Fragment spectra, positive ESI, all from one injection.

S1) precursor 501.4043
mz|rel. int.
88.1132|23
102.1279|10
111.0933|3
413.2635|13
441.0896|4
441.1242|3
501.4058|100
Fragments with one fitting formula: 102.1279 C6H16N+, 88.1132 C5H14N+. Retention 835 s.

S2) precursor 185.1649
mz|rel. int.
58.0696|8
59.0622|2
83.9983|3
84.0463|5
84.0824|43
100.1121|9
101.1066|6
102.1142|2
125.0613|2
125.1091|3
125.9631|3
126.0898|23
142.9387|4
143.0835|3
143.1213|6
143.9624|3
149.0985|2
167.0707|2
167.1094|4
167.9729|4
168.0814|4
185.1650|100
Best ion formula, uncertain: C10H21N2O+. This spectrum alone may not be enough to confirm it. Retention 912 s.

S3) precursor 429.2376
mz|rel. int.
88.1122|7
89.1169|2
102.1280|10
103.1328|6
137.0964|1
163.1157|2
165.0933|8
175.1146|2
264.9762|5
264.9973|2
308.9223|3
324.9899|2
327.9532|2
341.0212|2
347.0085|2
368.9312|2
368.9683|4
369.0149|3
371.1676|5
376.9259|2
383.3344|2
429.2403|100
Best ion formula, uncertain: C24H33N2O5+. Retention 706 s.

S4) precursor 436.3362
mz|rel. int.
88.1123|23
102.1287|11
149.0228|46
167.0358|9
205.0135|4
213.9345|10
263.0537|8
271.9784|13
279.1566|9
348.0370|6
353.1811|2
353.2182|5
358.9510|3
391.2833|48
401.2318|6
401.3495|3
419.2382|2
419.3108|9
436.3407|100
Mass differences fit NH3 to 419.3108. Fragments with one fitting formula: 102.1287 C6H16N+, 88.1123 C5H14N+. Retention 952 s.

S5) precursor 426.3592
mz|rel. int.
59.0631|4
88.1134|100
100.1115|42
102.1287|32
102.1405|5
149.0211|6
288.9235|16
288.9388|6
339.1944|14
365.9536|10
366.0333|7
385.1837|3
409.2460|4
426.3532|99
Fragments with one fitting formula: 102.1287 C6H16N+, 100.1115 C6H14N+. Retention 911 s.

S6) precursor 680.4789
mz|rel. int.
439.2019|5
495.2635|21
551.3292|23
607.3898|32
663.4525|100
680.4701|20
Likely Tris(2,4-di-tert-butylphenyl)phosphate, CC(C)(C)c1ccc(OP(=O)(Oc2ccc(C(C)(C)C)cc2C(C)(C)C)Oc2ccc(C(C)(C)C)cc2C(C)(C)C)c(C(C)(C)C)c1 or a close isomer (C42H63O4P, [M+NH4]+). Class: Organic phosphoric acids and derivatives. Retention 942 s.
Peak formulas, by exact mass: 663.4525 = C42H64O4P+ (NH3 lost) | 607.3898 = C38H56O4P+ (C4H11N lost) | 551.3292 = C34H48O4P+ (C8H19N lost) | 495.2635 = C30H40O4P+ (C12H27N lost) | 439.2019 = C26H32O4P+
Ranked candidates for C42H63O4P [M+NH4]+: 36% Tris(2,4-di-tert-butylphenyl)phosphate, CC(C)(C)c1ccc(OP(=O)(Oc2ccc(C(C)(C)C)cc2C(C)(C)C)Oc2ccc(C(C)(C)C)cc2C(C)(C)C)c(C(C)(C)C)c1 | 4% tris(3,5-ditert-butylphenyl) phosphate, CC(C)(C)c1cc(OP(=O)(Oc2cc(C(C)(C)C)cc(C(C)(C)C)c2)Oc2cc(C(C)(C)C)cc(C(C)(C)C)c2)cc(C(C)(C)C)c1 | 60% other

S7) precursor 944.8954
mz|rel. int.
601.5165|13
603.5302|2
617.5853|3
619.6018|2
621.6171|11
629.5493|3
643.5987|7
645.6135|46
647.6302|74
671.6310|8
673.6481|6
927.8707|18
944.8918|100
Mass differences fit NH3 to 927.8707. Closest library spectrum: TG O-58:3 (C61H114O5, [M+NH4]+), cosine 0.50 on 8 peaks; too weak to name it. Retention 692 s.

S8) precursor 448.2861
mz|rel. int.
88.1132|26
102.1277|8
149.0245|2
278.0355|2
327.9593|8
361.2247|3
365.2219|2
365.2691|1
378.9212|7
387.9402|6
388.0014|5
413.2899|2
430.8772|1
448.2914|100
Fragments with one fitting formula: 102.1277 C6H16N+, 88.1132 C5H14N+. Retention 755 s.

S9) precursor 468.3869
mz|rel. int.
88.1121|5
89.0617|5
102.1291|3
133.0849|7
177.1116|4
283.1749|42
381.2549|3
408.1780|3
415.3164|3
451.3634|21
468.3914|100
Likely formula C24H50O7 ([M+NH4]+, ion C24H54NO7+). Class: Organooxygen compounds. A better scan would help confirm this. Retention 1045 s.
Peak formulas, by exact mass: 468.3914 = C24H54NO7+ (precursor) | 451.3634 = C24H51O7+ (NH3 lost) | 283.1749 = C12H27O7+ (C12H27N lost)
Ranked candidates for C24H50O7 [M+NH4]+: 36% Hexaethylene glycol monododecyl ether, CCCCCCCCCCCCOCCOCCOCCOCCOCCOCCO | 3% CCCCCCCCCCC(C)OCCOCCOCCOCCOCCOCCO (in silico) | 3% CCCCCCCC(CCCC)OCCOCCOCCOCCOCCOCCO | 58% other

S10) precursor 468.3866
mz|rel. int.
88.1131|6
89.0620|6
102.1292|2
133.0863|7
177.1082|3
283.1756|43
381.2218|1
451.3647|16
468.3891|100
Likely formula C24H50O7 ([M+NH4]+, ion C24H54NO7+). Class: Organooxygen compounds. A better scan would help confirm this. Retention 904 s.
Peak formulas, by exact mass: 468.3891 = C24H54NO7+ (precursor) | 451.3647 = C24H51O7+ (NH3 lost) | 283.1756 = C12H27O7+ (C12H27N lost)
Ranked candidates for C24H50O7 [M+NH4]+: 36% Hexaethylene glycol monododecyl ether, CCCCCCCCCCCCOCCOCCOCCOCCOCCOCCO | 3% CCCCCCCCCCC(C)OCCOCCOCCOCCOCCOCCO (in silico) | 3% CCCCCCCC(CCCC)OCCOCCOCCOCCOCCOCCO | 58% other

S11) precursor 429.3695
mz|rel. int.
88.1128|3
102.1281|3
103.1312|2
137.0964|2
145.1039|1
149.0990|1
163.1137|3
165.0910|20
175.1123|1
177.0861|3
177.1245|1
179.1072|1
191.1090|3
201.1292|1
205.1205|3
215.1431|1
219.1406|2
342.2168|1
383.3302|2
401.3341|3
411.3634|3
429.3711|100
Best ion formula, uncertain: C29H49O2+. A better scan would help confirm this. Retention 683 s.

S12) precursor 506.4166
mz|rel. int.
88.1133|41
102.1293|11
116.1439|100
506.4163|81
Fragments with one fitting formula: 116.1439 C7H18N+, 88.1133 C5H14N+. Candidate ion formulas, none certain: C31H56NO4+ (64% of fragment height). Retention 797 s.

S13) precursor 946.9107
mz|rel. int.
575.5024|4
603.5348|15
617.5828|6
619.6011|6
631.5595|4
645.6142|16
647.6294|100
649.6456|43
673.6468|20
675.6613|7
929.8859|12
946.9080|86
Mass differences fit NH3 to 929.8859. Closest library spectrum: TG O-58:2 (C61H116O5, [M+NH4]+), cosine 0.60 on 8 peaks; too weak to name it. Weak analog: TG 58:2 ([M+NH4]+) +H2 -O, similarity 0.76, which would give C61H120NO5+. Retention 705 s.

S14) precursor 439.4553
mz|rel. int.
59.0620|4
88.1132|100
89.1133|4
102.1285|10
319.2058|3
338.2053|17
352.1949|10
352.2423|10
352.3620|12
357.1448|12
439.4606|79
Fragments with one fitting formula: 102.1285 C6H16N+, 88.1132 C5H14N+. Retention 956 s.

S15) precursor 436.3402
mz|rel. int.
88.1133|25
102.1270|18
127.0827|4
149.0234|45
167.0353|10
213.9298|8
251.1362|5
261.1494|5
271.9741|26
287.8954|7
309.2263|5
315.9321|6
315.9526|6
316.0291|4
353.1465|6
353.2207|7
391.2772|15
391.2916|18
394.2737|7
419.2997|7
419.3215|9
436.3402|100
Best ion formula, uncertain: C26H46NO4+. Retention 699 s.

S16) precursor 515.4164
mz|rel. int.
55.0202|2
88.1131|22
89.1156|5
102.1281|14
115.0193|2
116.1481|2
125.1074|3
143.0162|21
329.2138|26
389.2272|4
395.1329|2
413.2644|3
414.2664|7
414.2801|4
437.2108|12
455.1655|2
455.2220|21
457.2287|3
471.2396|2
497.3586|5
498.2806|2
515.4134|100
Fragments with one fitting formula: 125.1074 C7H13N2+, 102.1281 C6H16N+, 88.1131 C5H14N+. Retention 696 s.

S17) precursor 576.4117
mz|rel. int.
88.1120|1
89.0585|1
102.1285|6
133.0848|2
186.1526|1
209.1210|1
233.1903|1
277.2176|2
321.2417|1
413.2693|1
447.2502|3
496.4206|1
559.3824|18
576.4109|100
Best ion formula, uncertain: C30H58NO9+. A better scan would help confirm this. Retention 939 s.
Peak formulas, by exact mass: 576.4109 = C30H58NO9+ (precursor) | 559.3824 = C30H55O9+ (NH3 lost) | 277.2176 = C18H29O2+ | 233.1903 = C16H25O+

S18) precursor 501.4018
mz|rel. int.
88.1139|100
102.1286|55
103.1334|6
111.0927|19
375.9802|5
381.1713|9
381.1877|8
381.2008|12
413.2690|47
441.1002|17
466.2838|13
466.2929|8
Fragments with one fitting formula: 111.0927 C6H11N2+, 102.1286 C6H16N+. Retention 776 s.

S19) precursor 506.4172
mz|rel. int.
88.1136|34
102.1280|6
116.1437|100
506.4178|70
Fragments with one fitting formula: 116.1437 C7H18N+, 102.1280 C6H16N+. Retention 766 s.

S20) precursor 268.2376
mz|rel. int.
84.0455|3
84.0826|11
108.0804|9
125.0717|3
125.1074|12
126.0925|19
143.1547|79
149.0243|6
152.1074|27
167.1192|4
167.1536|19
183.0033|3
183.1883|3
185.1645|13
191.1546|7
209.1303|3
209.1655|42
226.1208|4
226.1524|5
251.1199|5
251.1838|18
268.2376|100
Mass differences fit C3H9N to 209.1655. Fragments with one fitting formula: 143.1547 C8H19N2+, 126.0925 C7H12NO+, 125.1074 C7H13N2+, 108.0804 C7H10N+. Candidate ion formulas, none certain: C15H30N3O+ (67% of fragment height). Retention 969 s.

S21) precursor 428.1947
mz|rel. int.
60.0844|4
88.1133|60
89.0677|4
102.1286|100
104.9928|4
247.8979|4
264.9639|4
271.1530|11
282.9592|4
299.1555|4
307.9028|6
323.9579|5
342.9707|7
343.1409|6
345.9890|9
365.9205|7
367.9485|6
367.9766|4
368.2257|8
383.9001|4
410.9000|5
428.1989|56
Fragments with one fitting formula: 102.1286 C6H16N+, 88.1133 C5H14N+. Retention 757 s.

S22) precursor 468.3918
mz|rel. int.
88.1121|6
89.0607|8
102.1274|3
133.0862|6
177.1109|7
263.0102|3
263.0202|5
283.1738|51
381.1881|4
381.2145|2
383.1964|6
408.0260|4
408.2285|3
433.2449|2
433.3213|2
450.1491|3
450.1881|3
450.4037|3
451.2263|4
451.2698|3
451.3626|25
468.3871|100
Best ion formula, uncertain: C24H54NO7+. This spectrum alone may not be enough to confirm it. Retention 923 s.
Peak formulas, by exact mass: 468.3871 = C24H54NO7+ (precursor) | 451.3626 = C24H51O7+ (NH3 lost) | 283.1738 = C12H27O7+ (C12H27N lost)

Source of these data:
Organism or sample type: Mus musculus
Genotype: db/db
Enos background: +/+
Material: plasma
Health: diabetic
Study: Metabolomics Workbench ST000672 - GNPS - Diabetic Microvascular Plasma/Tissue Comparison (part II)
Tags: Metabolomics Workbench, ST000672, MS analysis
